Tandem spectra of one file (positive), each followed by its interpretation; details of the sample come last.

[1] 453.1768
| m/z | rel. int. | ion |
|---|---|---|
| 81.035 | 58 | C5H5O+ |
| 83.050 | 41 | C5H7O+ |
| 95.051 | 39 | C6H7O+ |
| 109.066 | 43 | C7H9O+ |
| 127.040 | 59 | C6H7O3+ |
| 139.031 | 38 |  |
| 153.056 | 52 | C8H9O3+ |
| 218.959 | 100 |  |
| 227.108 | 36 | C15H15O2+ |
| 435.175 | 41 |  |
ID: Likely formula C22H28O10 ([M+H]+, ion C22H29O10+). Confidence 0.88. Observed at 5.4 min.

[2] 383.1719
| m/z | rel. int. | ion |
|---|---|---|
| 109.066 | 84 | C7H9O+ |
| 201.092 | 81 | C13H13O2+ |
| 203.108 | 88 | C13H15O2+ |
| 215.108 | 85 | C14H15O2+ |
| 217.087 | 94 | C13H13O3+ |
| 231.102 | 100 | C14H15O3+ |
| 245.119 | 80 | C15H17O3+ |
| 259.099 | 86 |  |
| 347.156 | 79 |  |
| 365.121 | 83 |  |
ID: Tentative composition C19H27O8+. Confidence 0.57. Observed at 5.4 min.

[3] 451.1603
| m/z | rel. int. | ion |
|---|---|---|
| 83.051 | 80 | C5H7O+ |
| 93.071 | 73 | C7H9+ |
| 95.050 | 88 | C6H7O+ |
| 109.066 | 83 | C7H9O+ |
| 239.109 | 70 | C16H15O2+ |
| 327.125 | 72 | C19H19O5+ |
| 373.130 | 91 | C20H21O7+ (C2H6O3 lost) |
| 419.138 | 72 | C21H23O9+ (CH4O lost) |
| 433.148 | 100 |  |
| 451.163 | 82 | C22H27O10+ precursor |
ID: Likely formula C22H26O10 ([M+H]+, ion C22H27O10+). Confidence 0.87. Observed at 5.5 min.

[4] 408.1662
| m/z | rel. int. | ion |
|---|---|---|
| 109.066 | 80 | C7H9O+ |
| 215.108 | 81 | C14H15O2+ |
| 227.109 | 77 | C15H15O2+ |
| 229.124 | 72 | C15H17O2+ |
| 285.115 | 88 | C17H17O4+ |
| 331.121 | 77 | C18H19O6+ (C2H7NO2 lost) |
| 345.136 | 81 | C19H21O6+ (CH5NO2 lost) |
| 390.155 | 75 |  |
| 391.140 | 100 |  |
| 408.168 | 95 | C20H26NO8+ precursor |
ID: Tentative composition C20H26NO8+. Confidence 0.81. Observed at 5.5 min.

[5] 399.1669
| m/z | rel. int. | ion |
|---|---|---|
| 59.051 | 28 | C3H7O+ |
| 109.066 | 26 | C7H9O+ |
| 117.056 | 100 | C5H9O3+ |
| 155.072 | 24 | C8H11O3+ |
| 173.097 | 24 | C12H13O+ |
| 215.108 | 26 | C14H15O2+ |
| 303.126 | 29 | C17H19O5+ (C2H8O4 lost) |
| 317.141 | 24 | C18H21O5+ (CH6O4 lost) |
| 363.146 | 28 | C19H23O7+ (2 H2O lost) |
| 381.159 | 27 | C19H25O8+ (H2O lost) |
ID: Tentative composition C19H27O9+. Confidence 0.58. Observed at 5.5 min.

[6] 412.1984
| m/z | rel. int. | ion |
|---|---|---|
| 83.051 | 66 | C5H7O+ |
| 109.066 | 75 | C7H9O+ |
| 159.082 | 66 | C11H11O+ |
| 189.093 | 64 | C12H13O2+ |
| 201.094 | 64 | C13H13O2+ |
| 243.104 | 64 |  |
| 317.106 | 71 | C17H17O6+ (C3H13NO2 lost) |
| 331.159 | 66 |  |
| 377.165 | 100 |  |
| 395.182 | 63 |  |
ID: Tentative composition C20H30NO8+. Confidence 0.57. Observed at 5.7 min.

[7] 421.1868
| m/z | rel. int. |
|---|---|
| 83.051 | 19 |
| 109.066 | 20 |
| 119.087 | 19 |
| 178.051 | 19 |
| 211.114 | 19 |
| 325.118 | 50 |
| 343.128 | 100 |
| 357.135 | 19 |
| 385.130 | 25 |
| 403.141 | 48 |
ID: By mass alone: 119.087 C9H11+, 109.066 C7H9O+, 83.051 C5H7O+. Observed at 5.8 min.

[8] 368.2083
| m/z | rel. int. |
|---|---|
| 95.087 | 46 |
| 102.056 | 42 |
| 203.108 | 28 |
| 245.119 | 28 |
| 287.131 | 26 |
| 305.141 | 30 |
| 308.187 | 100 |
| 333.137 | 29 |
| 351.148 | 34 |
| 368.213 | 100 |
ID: Mass differences fit C2H4O2 to 308.187. By mass alone: 102.056 C4H8NO2+, 95.087 C7H11+. Tentative formulas, best first: C19H30NO6+, score 0.44. Observed at 5.8 min.

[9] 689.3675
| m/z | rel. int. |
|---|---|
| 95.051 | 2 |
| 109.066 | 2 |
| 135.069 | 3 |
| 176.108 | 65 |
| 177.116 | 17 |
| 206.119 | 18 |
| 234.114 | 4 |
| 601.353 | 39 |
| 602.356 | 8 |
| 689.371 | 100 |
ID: Tentative formulas, best first: C36H53N2O11+, score 0.08. Observed at 6.0 min.

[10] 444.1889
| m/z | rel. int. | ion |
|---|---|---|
| 83.050 | 82 | C5H7O+ |
| 95.050 | 72 | C6H7O+ |
| 109.066 | 74 | C7H9O+ |
| 119.087 | 72 | C9H11+ |
| 135.082 | 75 |  |
| 173.097 | 66 | C12H13O+ |
| 303.126 | 67 | C17H19O5+ |
| 349.130 | 92 | C18H21O7+ (C2H9NO3 lost) |
| 377.125 | 73 | C19H21O8+ (CH9NO2 lost) |
| 409.149 | 100 |  |
ID: Composition C20H30NO10+; not identified further. Confidence 0.99. Observed at 6.0 min.

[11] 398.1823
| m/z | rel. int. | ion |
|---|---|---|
| 275.130 | 31 | C16H19O4+ |
| 279.245 | 100 |  |
| 280.249 | 33 |  |
| 297.256 | 40 |  |
| 303.126 | 35 | C17H19O5+ (C2H9NO3 lost) |
| 317.141 | 32 | C18H21O5+ (CH7NO3 lost) |
| 335.152 | 33 | C18H23O6+ (CH5NO2 lost) |
| 363.147 | 52 | C19H23O7+ (H2O + NH3 lost) |
| 379.261 | 64 |  |
| 381.157 | 43 | C19H25O8+ (NH3 lost) |
ID: Likely formula C19H24O8 ([M+NH4]+, ion C19H28NO8+). Confidence 0.98. Observed at 6.0 min.

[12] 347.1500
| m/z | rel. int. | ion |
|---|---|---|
| 81.071 | 34 | C6H9+ |
| 119.087 | 40 | C9H11+ |
| 157.102 | 34 | C12H13+ |
| 241.124 | 48 | C16H17O2+ |
| 255.141 | 35 | C17H19O2+ (C2H4O4 lost) |
| 287.132 | 37 | C17H19O4+ (C2H4O2 lost) |
| 301.146 | 60 | C18H21O4+ (CH2O2 lost) |
| 315.099 | 100 |  |
| 329.142 | 38 | C19H21O5+ (H2O lost) |
| 347.154 | 97 | C19H23O6+ precursor |
ID: Likely formula C19H22O6 ([M+H]+, ion C19H23O6+). Confidence 0.96. Observed at 6.1 min.

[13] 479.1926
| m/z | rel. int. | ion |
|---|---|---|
| 81.071 | 79 | C6H9+ |
| 83.051 | 91 | C5H7O+ |
| 95.050 | 85 | C6H7O+ |
| 107.087 | 78 | C8H11+ |
| 109.066 | 100 | C7H9O+ |
| 119.087 | 84 | C9H11+ |
| 121.066 | 76 | C8H9O+ |
| 123.082 | 80 |  |
| 135.081 | 81 |  |
| 461.187 | 95 | C24H29O9+ (H2O lost) |
ID: Likely formula C24H30O10 ([M+H]+, ion C24H31O10+). Confidence 0.90. Observed at 6.1 min.

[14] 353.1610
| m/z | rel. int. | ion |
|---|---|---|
| 95.087 | 46 | C7H11+ |
| 173.097 | 46 | C12H13O+ |
| 201.092 | 46 | C13H13O2+ |
| 215.108 | 44 | C14H15O2+ |
| 229.124 | 51 | C15H17O2+ |
| 248.094 | 100 |  |
| 275.131 | 48 | C16H19O4+ (C2H6O3 lost) |
| 280.120 | 93 |  |
| 289.147 | 47 | C17H21O4+ (CH2O2 + H2O lost) |
| 335.154 | 57 |  |
ID: Likely formula C18H24O7 ([M+H]+, ion C18H25O7+). Confidence 0.86. Observed at 6.2 min.

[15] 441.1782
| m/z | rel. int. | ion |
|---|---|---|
| 83.051 | 76 | C5H7O+ |
| 107.087 | 79 | C8H11+ |
| 109.066 | 85 | C7H9O+ |
| 123.082 | 77 |  |
| 173.097 | 76 | C12H13O+ |
| 215.108 | 100 | C14H15O2+ |
| 285.116 | 82 |  |
| 303.126 | 76 | C17H19O5+ |
| 345.137 | 80 | C19H21O6+ (C2H8O4 lost) |
| 423.166 | 77 |  |
ID: Likely formula C21H28O10 ([M+H]+, ion C21H29O10+). Confidence 0.88. Observed at 6.4 min.

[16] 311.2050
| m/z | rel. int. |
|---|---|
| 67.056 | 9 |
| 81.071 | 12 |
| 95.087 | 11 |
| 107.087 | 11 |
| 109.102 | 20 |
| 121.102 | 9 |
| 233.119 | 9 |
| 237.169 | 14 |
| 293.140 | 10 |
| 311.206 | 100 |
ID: Tentative formulas, best first: C18H31O2S+, score 0.74. Under C18H31O2S+: main product ions: 237.169 C15H25S+, 109.102 C8H13+, 107.087 C8H11+, 95.087 C7H11+, 81.071 C6H9+, 67.056 C5H7+. Observed at 6.5 min.

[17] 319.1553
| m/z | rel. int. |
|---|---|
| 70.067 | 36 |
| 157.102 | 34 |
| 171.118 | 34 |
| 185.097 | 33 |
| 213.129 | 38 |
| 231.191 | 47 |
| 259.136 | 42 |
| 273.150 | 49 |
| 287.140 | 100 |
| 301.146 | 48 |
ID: Mass differences fit H2O to 301.146, CH2O2 to 273.150, C2H4O2 to 259.136, C6H10O5 to 157.102. By mass alone: 171.118 C13H15+, 157.102 C12H13+, 70.067 C4H8N+. Observed at 6.5 min.

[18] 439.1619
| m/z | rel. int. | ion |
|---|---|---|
| 83.050 | 17 | C5H7O+ |
| 103.040 | 100 | C4H7O3+ |
| 107.087 | 15 | C8H11+ |
| 109.066 | 17 | C7H9O+ |
| 113.025 | 54 | C5H5O3+ |
| 131.035 | 21 | C5H7O4+ |
| 163.061 | 25 | C6H11O5+ |
| 241.125 | 15 | C16H17O2+ |
| 301.109 | 16 | C17H17O5+ |
| 408.233 | 26 |  |
ID: Tentative composition C21H27O10+. Confidence 0.61. Observed at 6.6 min.

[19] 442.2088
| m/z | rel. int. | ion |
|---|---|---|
| 83.050 | 32 | C5H7O+ |
| 103.040 | 42 | C4H7O3+ |
| 109.066 | 36 | C7H9O+ |
| 301.146 | 29 | C18H21O4+ |
| 329.141 | 33 | C19H21O5+ |
| 347.151 | 35 | C19H23O6+ (C2H9NO3 lost) |
| 375.147 | 30 | C20H23O7+ (CH9NO2 lost) |
| 407.178 | 40 |  |
| 409.236 | 40 |  |
| 410.230 | 100 |  |
ID: Tentative composition C21H32NO9+. Confidence 0.54. Observed at 6.7 min.

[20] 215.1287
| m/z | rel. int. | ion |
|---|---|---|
| 91.056 | 19 | C7H7+ |
| 105.071 | 14 | C8H9+ |
| 107.087 | 14 | C8H11+ |
| 109.102 | 29 | C8H13+ |
| 123.082 | 14 |  |
| 133.102 | 100 |  |
| 151.077 | 16 | C9H11O2+ (C2H8O2 lost) |
| 151.113 | 60 | C10H15O+ (CH2O2 + H2O lost) |
| 161.097 | 21 | C11H13O+ (3 H2O lost) |
| 215.129 | 84 | C11H19O4+ precursor |
ID: Tentatively the lipid FA 11:2;O2 (C11H18O4, [M+H]+). Confidence 0.60. Observed at 6.7 min.

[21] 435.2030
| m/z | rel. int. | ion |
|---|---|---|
| 83.051 | 88 | C5H7O+ |
| 93.071 | 86 | C7H9+ |
| 109.066 | 100 | C7H9O+ |
| 119.087 | 92 | C9H11+ |
| 135.082 | 85 |  |
| 216.176 | 84 |  |
| 283.135 | 83 | C18H19O3+ |
| 297.151 | 82 | C19H21O3+ |
| 315.126 | 85 | C18H19O5+ |
| 417.204 | 84 |  |
ID: Likely formula C23H30O8 ([M+H]+, ion C23H31O8+). Confidence 0.71. Observed at 6.7 min.

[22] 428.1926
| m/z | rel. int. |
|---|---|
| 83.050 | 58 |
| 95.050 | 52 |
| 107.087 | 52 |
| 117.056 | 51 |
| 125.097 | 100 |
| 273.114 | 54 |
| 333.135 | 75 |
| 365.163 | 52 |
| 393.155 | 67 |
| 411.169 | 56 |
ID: Likely calcium adduct ion: CaC14H34N3O9+. Confidence 0.55. Observed at 6.7 min.

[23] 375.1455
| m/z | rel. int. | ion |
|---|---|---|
| 93.071 | 56 | C7H9+ |
| 107.087 | 62 | C8H11+ |
| 109.066 | 61 | C7H9O+ |
| 119.087 | 70 | C9H11+ |
| 123.082 | 58 |  |
| 157.102 | 57 | C12H13+ |
| 269.155 | 64 | C18H21O2+ |
| 329.178 | 72 |  |
| 357.176 | 69 |  |
| 375.148 | 100 | C20H23O7+ precursor |
ID: Likely formula C20H22O7 ([M+H]+, ion C20H23O7+). Confidence 0.82. Observed at 6.8 min.

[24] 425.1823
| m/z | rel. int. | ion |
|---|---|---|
| 227.108 | 95 | C15H15O2+ |
| 241.124 | 91 | C16H17O2+ |
| 269.119 | 100 |  |
| 287.130 | 96 | C17H19O4+ |
| 301.146 | 88 | C18H21O4+ |
| 329.141 | 93 | C19H21O5+ (C2H8O4 lost) |
| 347.152 | 98 | C19H23O6+ (C2H6O3 lost) |
| 375.147 | 84 | C20H23O7+ (CH6O2 lost) |
| 389.160 | 87 |  |
| 407.174 | 92 | C21H27O8+ (H2O lost) |
ID: Composition C21H29O9+; not identified further. Confidence 1.00. Observed at 6.8 min.

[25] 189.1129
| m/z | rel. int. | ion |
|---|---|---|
| 55.056 | 16 | C4H7+ |
| 69.071 | 15 | C5H9+ |
| 83.087 | 100 | C6H11+ |
| 111.082 | 55 | C7H11O+ (C2H6O3 lost) |
| 139.076 | 18 | C8H11O2+ (CH6O2 lost) |
| 143.108 | 8 | C8H15O2+ (CH2O2 lost) |
| 148.077 | 9 |  |
| 149.025 | 10 |  |
| 157.087 | 19 | C8H13O3+ (CH4O lost) |
| 189.113 | 20 | C9H17O4+ precursor |
ID: [M+H]+ of C9H16O4; a weak lead is Azelaic acid, O=C(O)CCCCCCCC(=O)O or something close to it. Confidence 0.53. Observed at 6.9 min.
Candidates for C9H16O4 [M+H]+, with the chance of each: Suberic acid monomethyl ester, COC(=O)CCCCCCC(=O)O: 0.08; Azelaic acid, O=C(O)CCCCCCCC(=O)O: 0.04; something else: 0.88

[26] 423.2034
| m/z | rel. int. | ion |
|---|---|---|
| 83.050 | 83 | C5H7O+ |
| 107.087 | 81 | C8H11+ |
| 109.066 | 89 | C7H9O+ |
| 119.087 | 76 | C9H11+ |
| 229.124 | 76 | C15H17O2+ |
| 257.118 | 79 | C16H17O3+ |
| 271.135 | 77 | C17H19O3+ |
| 285.114 | 91 |  |
| 299.130 | 88 |  |
| 345.135 | 100 | C19H21O6+ (C3H10O2 lost) |
ID: Likely formula C22H30O8 ([M+H]+, ion C22H31O8+). Confidence 0.89. Observed at 6.9 min.

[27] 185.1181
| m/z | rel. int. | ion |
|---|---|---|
| 57.035 | 86 | C3H5O+ |
| 79.056 | 31 | C6H7+ |
| 93.071 | 47 | C7H9+ (C3H8O3 lost) |
| 105.071 | 28 | C8H9+ (C2H8O3 lost) |
| 107.087 | 83 | C8H11+ (C2H6O3 lost) |
| 111.045 | 27 | C6H7O2+ (C4H10O lost) |
| 121.102 | 75 |  |
| 139.113 | 25 | C9H15O+ (CH2O2 lost) |
| 149.097 | 100 | C10H13O+ (2 H2O lost) |
| 167.108 | 56 | C10H15O2+ (H2O lost) |
ID: Likely formula C10H16O3 ([M+H]+, ion C10H17O3+). Confidence 0.82. Observed at 7.0 min.

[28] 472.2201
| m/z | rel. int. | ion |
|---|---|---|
| 81.071 | 78 | C6H9+ |
| 83.051 | 97 | C5H7O+ |
| 93.071 | 76 | C7H9+ |
| 95.050 | 100 | C6H7O+ |
| 95.087 | 80 | C7H11+ |
| 109.066 | 98 | C7H9O+ |
| 123.082 | 85 |  |
| 377.164 | 86 | C20H25O7+ (C2H9NO3 lost) |
| 405.159 | 90 | C21H25O8+ (CH9NO2 lost) |
| 437.187 | 85 |  |
ID: Tentative composition C22H34NO10+. Confidence 0.54. Observed at 7.2 min.

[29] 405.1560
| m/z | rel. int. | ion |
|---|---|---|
| 83.050 | 64 | C5H7O+ |
| 93.071 | 68 | C7H9+ |
| 95.087 | 67 | C7H11+ |
| 107.087 | 77 | C8H11+ |
| 109.066 | 64 | C7H9O+ |
| 119.087 | 71 | C9H11+ |
| 299.130 | 71 | C18H19O4+ |
| 327.161 | 70 | C20H23O4+ (CH2O4 lost) |
| 387.188 | 80 |  |
| 405.157 | 100 | C21H25O8+ precursor |
ID: Tentative composition C21H25O8+. Confidence 0.75. Observed at 7.3 min.

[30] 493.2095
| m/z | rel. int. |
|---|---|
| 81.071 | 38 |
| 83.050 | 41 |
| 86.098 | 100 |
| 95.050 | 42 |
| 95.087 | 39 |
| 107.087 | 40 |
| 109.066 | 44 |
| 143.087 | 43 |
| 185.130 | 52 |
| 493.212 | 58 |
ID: By mass alone: 143.087 C11H11+, 109.066 C7H9O+, 107.087 C8H11+, 95.087 C7H11+, 95.050 C6H7O+, 86.098 C5H12N+, 83.050 C5H7O+, 81.071 C6H9+. Tentative formulas, best first: C26H29N4O6+, score 0.25. Observed at 7.4 min.

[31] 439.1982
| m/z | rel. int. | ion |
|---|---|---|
| 105.071 | 83 | C8H9+ |
| 107.087 | 84 | C8H11+ |
| 109.066 | 100 | C7H9O+ |
| 119.087 | 86 | C9H11+ |
| 227.109 | 96 | C15H15O2+ |
| 241.124 | 99 | C16H17O2+ |
| 283.135 | 92 |  |
| 343.156 | 97 | C20H23O5+ (C2H8O4 lost) |
| 389.165 | 85 |  |
| 421.195 | 82 |  |
ID: Composition C22H31O9+; not identified further. This scan alone may not settle the call. Confidence 0.91. Observed at 7.4 min.

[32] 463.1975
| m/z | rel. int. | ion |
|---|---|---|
| 81.071 | 74 | C6H9+ |
| 83.050 | 100 | C5H7O+ |
| 95.050 | 77 | C6H7O+ |
| 95.087 | 71 | C7H11+ |
| 107.087 | 94 | C8H11+ |
| 109.066 | 95 | C7H9O+ |
| 119.087 | 89 | C9H11+ |
| 123.082 | 72 |  |
| 145.102 | 73 |  |
| 173.098 | 72 | C12H13O+ |
ID: Likely formula C24H30O9 ([M+H]+, ion C24H31O9+). Confidence 0.70. Observed at 7.4 min.

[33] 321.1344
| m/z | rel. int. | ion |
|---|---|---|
| 58.066 | 35 |  |
| 91.055 | 100 | C7H7+ |
| 173.097 | 33 | C12H13O+ |
| 201.093 | 35 | C13H13O2+ |
| 215.108 | 39 | C14H15O2+ |
| 257.155 | 34 |  |
| 261.115 | 34 | C15H17O4+ (C2H4O2 lost) |
| 261.151 | 33 |  |
| 303.161 | 55 |  |
| 321.136 | 44 | C17H21O6+ precursor |
ID: Likely formula C17H20O6 ([M+H]+, ion C17H21O6+). Confidence 0.89. Observed at 7.5 min.
Candidates for C17H20O6 [M+H]+, with the chance of each: Oidiolactone A, COC1OC(=O)C=C2C3(C)CCCC4(C)C(=O)OC(C43)C3OC213: 0.14; Oidiolactone I, COC(=O)C=C1C2(C)CCCC3(C)C(=O)OC(C32)C2OC12C=O: 0.04; something else: 0.82

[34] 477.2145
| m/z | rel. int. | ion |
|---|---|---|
| 81.071 | 70 | C6H9+ |
| 83.051 | 64 | C5H7O+ |
| 93.071 | 70 | C7H9+ |
| 95.050 | 83 | C6H7O+ |
| 107.087 | 98 | C8H11+ |
| 109.066 | 100 | C7H9O+ |
| 121.066 | 71 | C8H9O+ |
| 123.082 | 74 |  |
| 133.102 | 65 |  |
| 135.082 | 72 |  |
ID: Likely formula C25H32O9 ([M+H]+, ion C25H33O9+). Confidence 0.86. Observed at 7.6 min.

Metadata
Listed for the study as a whole: Synechococcus, environmental samples
Mass spectrometer: Q Exactive
Material: marine DOM
Method: Pos mode, MS2
Dataset: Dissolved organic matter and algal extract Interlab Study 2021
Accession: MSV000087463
